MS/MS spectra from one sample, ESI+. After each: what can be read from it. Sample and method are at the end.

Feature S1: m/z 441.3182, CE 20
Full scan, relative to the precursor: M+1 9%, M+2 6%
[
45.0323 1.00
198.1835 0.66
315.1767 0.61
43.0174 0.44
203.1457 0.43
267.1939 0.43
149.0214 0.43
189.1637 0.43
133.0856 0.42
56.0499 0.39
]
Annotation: Fragments with one fitting formula: 133.0856 C6H13O3+, 56.0499 C3H6N+, 43.0174 C2H3O+. Often a marker: 133.0856 (polyethylene glycol unit); isomers are possible. tR 686 s.

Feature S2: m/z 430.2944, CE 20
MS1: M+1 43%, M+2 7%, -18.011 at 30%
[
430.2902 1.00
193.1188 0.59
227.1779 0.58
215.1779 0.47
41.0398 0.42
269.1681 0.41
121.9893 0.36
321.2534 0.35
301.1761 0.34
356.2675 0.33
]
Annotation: No confident match or formula. tR 686 s.

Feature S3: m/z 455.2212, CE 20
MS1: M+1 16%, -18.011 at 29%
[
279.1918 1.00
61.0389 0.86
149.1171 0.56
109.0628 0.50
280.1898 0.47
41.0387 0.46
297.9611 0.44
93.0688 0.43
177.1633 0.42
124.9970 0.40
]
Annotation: Fragments with one fitting formula: 149.1171 C7H17O3+, 41.0387 C3H5+. tR 686 s.

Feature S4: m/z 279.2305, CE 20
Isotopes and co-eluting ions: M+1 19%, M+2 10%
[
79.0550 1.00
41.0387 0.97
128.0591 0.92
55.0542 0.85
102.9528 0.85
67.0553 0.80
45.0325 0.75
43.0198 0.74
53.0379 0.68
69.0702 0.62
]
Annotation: Ion formula probably C18H31O2+. May be an in-source fragment. tR 686 s.

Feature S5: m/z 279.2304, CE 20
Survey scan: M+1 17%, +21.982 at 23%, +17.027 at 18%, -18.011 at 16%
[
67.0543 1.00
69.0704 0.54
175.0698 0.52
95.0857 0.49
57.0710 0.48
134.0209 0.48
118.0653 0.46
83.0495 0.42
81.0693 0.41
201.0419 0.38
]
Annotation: Fragments with one fitting formula: 95.0857 C7H11+, 81.0693 C6H9+, 67.0543 C5H7+. tR 687 s.

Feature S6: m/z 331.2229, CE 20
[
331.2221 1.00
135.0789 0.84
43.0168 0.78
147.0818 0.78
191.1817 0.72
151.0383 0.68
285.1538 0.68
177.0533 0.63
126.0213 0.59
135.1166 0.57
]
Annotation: Fragments with one fitting formula: 135.1166 C10H15+. tR 687 s.

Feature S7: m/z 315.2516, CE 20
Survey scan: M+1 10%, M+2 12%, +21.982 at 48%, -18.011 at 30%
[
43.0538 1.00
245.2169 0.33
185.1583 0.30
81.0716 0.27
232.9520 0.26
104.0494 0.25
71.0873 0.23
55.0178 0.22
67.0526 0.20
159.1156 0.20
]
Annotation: Ion formula probably C18H35O4+. The call may need more than this one scan. Some main peaks are unassigned, so the spectrum may be mixed. tR 687 s.

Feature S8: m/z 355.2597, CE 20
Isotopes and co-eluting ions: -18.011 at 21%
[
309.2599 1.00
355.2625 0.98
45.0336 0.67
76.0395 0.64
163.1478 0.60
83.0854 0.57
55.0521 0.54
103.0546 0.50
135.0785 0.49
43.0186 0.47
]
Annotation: Fragments with one fitting formula: 163.1478 C12H19+, 83.0854 C6H11+, 76.0395 C2H6NO2+, 45.0336 C2H5O+. tR 687 s.

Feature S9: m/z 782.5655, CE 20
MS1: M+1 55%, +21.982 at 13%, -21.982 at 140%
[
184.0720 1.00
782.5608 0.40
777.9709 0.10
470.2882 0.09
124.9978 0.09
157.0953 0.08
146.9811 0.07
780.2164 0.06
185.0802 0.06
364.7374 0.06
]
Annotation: Probably PC 36:4, C44H80NO8P, as [M+H]+. tR 688 s.
Assigned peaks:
- 184.0720 C5H15NO4P+
- 185.0802 C9H13O4+
- 782.5608 precursor

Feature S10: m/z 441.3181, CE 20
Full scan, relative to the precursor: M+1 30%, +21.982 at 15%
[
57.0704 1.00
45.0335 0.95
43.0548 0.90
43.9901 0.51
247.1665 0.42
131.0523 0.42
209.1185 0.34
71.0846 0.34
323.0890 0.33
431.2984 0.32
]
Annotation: Fragments with one fitting formula: 45.0335 C2H5O+. tR 688 s.

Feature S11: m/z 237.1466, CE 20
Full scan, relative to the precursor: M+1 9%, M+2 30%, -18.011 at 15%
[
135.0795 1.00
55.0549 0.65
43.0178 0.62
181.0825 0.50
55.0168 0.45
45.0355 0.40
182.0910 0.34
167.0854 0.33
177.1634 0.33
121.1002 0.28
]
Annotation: Ion formula probably C14H21O3+. The call may need more than this one scan. tR 688 s.
Assigned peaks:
- 43.0178 C2H3O+
- 55.0168 C3H3O+
- 55.0549 C4H7+
- 121.1002 C9H13+
- 135.0795 C9H11O+
- 167.0854 C13H11+

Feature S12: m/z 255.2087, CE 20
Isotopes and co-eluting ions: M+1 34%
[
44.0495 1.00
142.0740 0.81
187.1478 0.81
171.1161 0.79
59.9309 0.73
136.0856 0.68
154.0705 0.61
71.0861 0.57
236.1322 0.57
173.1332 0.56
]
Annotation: Ion formula probably C19H27+. Another ion of the same compound would help confirm this. Some main peaks are unassigned, so the spectrum may be mixed. tR 688 s.

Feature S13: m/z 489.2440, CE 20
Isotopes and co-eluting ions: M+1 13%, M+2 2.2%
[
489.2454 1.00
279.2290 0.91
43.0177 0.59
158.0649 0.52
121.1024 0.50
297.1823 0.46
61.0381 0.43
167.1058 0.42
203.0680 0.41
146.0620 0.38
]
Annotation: Ion formula probably C25H38NaO8+. A better scan would help confirm this. tR 688 s.

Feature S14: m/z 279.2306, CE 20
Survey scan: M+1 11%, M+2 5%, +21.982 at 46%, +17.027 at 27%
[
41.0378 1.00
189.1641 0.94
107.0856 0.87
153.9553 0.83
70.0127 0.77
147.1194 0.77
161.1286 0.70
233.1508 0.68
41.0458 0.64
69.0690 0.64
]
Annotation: Ion formula probably C18H31O2+. May be an in-source fragment. Some main peaks are unassigned, so the spectrum may be mixed. tR 688 s.

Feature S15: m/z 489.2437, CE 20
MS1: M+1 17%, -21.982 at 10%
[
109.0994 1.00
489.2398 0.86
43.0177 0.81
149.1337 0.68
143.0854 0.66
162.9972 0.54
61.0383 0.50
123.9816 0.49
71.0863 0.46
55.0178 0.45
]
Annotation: Fragments with one fitting formula: 143.0854 C11H11+, 55.0178 C3H3O+, 43.0177 C2H3O+. tR 688 s.

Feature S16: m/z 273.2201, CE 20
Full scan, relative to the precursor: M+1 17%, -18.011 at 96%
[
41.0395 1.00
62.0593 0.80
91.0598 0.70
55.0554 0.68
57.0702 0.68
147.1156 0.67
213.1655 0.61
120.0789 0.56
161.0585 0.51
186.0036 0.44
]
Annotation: Fragments with one fitting formula: 62.0593 C2H8NO+, 57.0702 C4H9+. tR 689 s.

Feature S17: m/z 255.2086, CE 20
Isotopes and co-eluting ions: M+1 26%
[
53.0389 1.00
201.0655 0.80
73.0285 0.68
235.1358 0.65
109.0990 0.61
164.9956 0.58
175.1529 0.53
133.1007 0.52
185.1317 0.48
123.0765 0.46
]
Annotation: Ion formula probably C19H27+. Another ion of the same compound would help confirm this. Some main peaks are unassigned, so the spectrum may be mixed. tR 689 s.

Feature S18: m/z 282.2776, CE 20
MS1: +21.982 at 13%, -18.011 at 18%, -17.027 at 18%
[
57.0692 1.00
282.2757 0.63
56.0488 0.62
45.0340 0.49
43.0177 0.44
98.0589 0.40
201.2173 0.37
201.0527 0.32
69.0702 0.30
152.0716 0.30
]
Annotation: Fragments with one fitting formula: 69.0702 C5H9+, 57.0692 C4H9+, 56.0488 C3H6N+, 43.0177 C2H3O+. tR 689 s.

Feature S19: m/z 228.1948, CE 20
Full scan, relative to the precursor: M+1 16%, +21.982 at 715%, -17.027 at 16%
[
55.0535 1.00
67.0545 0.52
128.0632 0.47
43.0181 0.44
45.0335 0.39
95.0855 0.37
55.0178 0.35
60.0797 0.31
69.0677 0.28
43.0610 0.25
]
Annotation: Ion formula probably C13H26NO2+. tR 689 s.
Assigned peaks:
- 43.0181 C2H3O+
- 45.0335 C2H5O+
- 55.0178 C3H3O+
- 55.0535 C4H7+
- 60.0797 C3H10N+
- 67.0545 C5H7+
- 95.0855 C7H11+

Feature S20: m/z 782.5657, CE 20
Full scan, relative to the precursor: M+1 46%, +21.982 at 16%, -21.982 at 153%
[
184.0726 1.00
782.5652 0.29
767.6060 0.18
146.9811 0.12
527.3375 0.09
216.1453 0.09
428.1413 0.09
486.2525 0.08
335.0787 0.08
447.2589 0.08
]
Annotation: Probably PC 36:4, C44H80NO8P, as [M+H]+. tR 689 s.
Assigned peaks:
- 184.0726 C5H15NO4P+
- 782.5652 precursor

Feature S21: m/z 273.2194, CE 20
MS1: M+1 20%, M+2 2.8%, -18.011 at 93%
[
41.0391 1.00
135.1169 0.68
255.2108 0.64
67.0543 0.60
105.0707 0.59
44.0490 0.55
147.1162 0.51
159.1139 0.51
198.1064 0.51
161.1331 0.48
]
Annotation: Ion formula probably C19H29O+. tR 689 s.

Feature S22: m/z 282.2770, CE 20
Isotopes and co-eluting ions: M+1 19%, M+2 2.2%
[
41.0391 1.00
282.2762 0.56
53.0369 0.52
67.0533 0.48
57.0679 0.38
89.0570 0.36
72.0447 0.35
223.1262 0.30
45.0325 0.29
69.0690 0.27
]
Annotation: Fragments with one fitting formula: 72.0447 C3H6NO+. tR 689 s.

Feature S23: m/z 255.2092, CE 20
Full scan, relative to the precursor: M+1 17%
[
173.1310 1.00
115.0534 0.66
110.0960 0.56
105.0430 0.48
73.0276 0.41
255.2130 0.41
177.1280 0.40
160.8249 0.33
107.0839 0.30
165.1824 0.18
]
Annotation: Ion formula probably C19H27+. Another ion of the same compound would help confirm this. Some main peaks are unassigned, so the spectrum may be mixed. tR 689 s.

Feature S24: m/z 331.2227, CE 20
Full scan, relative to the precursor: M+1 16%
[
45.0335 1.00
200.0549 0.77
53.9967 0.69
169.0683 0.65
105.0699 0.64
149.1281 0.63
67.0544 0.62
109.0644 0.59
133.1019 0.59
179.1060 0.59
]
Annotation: Fragments with one fitting formula: 149.1281 C6H17N2O2+, 109.0644 C7H9O+, 105.0699 C8H9+, 67.0544 C5H7+, 45.0335 C2H5O+. tR 690 s.

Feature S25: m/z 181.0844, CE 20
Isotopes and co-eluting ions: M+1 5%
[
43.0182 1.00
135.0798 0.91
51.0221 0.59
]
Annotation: The ion is C10H13O3+. A better scan would help confirm this. tR 690 s.
Assigned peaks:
- 43.0182 C2H3O+
- 51.0221 C4H3+
- 135.0798 C9H11O+
Possible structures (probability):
- 4-[(3R,4Z)-4-ethylidene-5-oxooxolan-3-yl]but-2-enal, CC=C1C(=O)OCC1CC=CC=O as [M+H]+ (16%)
- Stagonolide d, CC1OC(=O)CCC(O)C=CC2OC12 as [M+H-H2O]+ (10%)
- 4-ethyl-3-hydroxy-6-propenyl-2H-pyran-2-one, CC=Cc1cc(CC)c(O)c(=O)o1 as [M+H]+ (9%)
- not listed (65%)

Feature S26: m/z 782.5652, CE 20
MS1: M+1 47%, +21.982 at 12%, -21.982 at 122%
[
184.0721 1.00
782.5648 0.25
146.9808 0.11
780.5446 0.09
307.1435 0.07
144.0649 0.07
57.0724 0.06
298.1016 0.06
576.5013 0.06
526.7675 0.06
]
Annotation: Ion C44H81NO8P+, likely [M+H]+ of C44H80NO8P; structure open. Likely class: Glycerophospholipids. tR 690 s.
Assigned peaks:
- 144.0649 C6H10NO3+
- 184.0721 C5H15NO4P+
- 307.1435 C17H24O3P+
- 782.5648 precursor

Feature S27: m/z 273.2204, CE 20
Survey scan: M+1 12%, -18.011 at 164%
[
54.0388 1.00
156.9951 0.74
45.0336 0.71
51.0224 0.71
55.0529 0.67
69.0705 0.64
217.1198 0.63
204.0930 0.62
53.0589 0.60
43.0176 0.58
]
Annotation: Ion formula probably C19H29O+. A better scan would help confirm this. tR 690 s.

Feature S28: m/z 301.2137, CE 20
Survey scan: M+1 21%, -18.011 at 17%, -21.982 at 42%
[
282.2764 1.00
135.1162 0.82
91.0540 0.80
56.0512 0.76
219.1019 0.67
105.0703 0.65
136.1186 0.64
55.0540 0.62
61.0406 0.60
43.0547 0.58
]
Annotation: Ion formula probably C20H29O2+. A better scan would help confirm this. tR 690 s.

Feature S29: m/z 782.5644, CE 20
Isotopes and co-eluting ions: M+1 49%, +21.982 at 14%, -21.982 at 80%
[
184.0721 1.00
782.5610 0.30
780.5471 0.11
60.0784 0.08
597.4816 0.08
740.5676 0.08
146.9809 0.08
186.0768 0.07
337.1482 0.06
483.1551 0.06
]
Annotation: Ion formula probably C42H82NNaO8P+. Likely class: Glycerophospholipids. tR 690 s.
Assigned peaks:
- 146.9809 C2H5NaO4P+
- 782.5610 precursor

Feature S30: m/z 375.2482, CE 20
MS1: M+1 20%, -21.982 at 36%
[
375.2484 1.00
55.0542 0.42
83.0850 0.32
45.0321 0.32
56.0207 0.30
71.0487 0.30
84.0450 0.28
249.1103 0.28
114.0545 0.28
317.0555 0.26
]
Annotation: Fragments with one fitting formula: 114.0545 C5H8NO2+, 83.0850 C6H11+, 71.0487 C4H7O+, 55.0542 C4H7+. tR 691 s.

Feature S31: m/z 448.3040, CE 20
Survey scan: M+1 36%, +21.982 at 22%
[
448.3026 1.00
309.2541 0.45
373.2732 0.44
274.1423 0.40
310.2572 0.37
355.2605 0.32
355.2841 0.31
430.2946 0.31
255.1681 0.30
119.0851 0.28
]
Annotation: Ion formula probably C26H42NO5+. tR 691 s.

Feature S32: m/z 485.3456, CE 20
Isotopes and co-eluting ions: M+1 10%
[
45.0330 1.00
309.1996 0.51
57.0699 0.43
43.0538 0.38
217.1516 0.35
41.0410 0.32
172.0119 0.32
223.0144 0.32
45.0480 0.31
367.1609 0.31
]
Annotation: Fragments with one fitting formula: 57.0699 C4H9+, 45.0330 C2H5O+, 43.0538 C3H7+. tR 691 s.

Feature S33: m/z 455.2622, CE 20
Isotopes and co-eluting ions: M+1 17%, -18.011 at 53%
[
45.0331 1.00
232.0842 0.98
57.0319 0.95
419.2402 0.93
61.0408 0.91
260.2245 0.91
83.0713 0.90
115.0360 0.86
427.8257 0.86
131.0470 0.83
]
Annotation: Fragments with one fitting formula: 45.0331 C2H5O+. tR 692 s.

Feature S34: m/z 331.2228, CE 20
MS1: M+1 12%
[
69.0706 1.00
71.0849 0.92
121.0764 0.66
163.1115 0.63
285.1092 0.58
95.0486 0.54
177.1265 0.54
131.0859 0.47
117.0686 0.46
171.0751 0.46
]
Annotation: Fragments with one fitting formula: 171.0751 C7H11N2O3+, 163.1115 C11H15O+, 95.0486 C6H7O+, 71.0849 C5H11+. tR 692 s.

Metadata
Source: Homo sapiens
Acquired on: Bruker TIMS tof MS
Study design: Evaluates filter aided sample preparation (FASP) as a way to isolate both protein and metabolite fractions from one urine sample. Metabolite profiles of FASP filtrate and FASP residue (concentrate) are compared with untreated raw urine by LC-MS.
Extract: FASP residue (concentrate)
Material: urine
Run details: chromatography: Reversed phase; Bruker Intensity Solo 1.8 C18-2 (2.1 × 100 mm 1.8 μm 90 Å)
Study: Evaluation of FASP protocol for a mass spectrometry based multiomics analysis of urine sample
